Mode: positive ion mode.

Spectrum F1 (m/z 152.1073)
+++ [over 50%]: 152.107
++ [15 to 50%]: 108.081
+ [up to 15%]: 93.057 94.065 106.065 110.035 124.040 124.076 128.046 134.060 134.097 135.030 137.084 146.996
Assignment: Likely formula C9H13NO ([M+H]+, ion C9H14NO+). Estimated probability 0.86. It comes off at 0.4 min.
Assigned peaks: 94.065 = C6H8N+ (loss of C3H6O); 106.065 = C7H8N+ (loss of C2H6O); 108.081 = C7H10N+ (loss of C2H4O); 124.076 = C7H10NO+ (loss of C2H4); 134.097 = C9H12N+ (loss of H2O); 152.107 = C9H14NO+ precursor

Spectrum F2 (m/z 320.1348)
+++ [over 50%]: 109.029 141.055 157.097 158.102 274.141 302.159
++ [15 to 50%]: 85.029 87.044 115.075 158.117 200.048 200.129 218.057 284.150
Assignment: Ion formula probably C13H22NO8+. This scan alone may not settle the call. Estimated probability 0.90. It comes off at 0.4 min.
Assigned peaks: 85.029 = C4H5O2+; 87.044 = C4H7O2+; 109.029 = C6H5O2+; 115.075 = C6H11O2+; 141.055 = C7H9O3+; 158.117 = C8H16NO2+; 200.048 = C12H8O3+•; 200.129 = C10H18NO3+; 218.057 = C12H10O4+•

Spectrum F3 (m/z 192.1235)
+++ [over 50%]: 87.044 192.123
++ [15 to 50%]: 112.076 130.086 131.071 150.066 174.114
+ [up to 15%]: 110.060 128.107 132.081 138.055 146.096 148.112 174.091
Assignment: Likely formula C8H17NO4 ([M+H]+, ion C8H18NO4+). Estimated probability 0.88. It comes off at 0.4 min.
Assigned peaks: 87.044 = C4H7O2+; 110.060 = C6H8NO+ (loss of C2H10O3); 112.076 = C6H10NO+ (loss of C2H8O3); 128.107 = C7H14NO+ (loss of CH2O2 + H2O); 130.086 = C6H12NO2+ (loss of C2H6O2); 131.071 = C6H11O3+ (loss of C2H7NO); 192.123 = C8H18NO4+ precursor

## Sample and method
Instrument: Q Exactive
Sample metadata: run type: blank
Project: Homechem LCMS data
MassIVE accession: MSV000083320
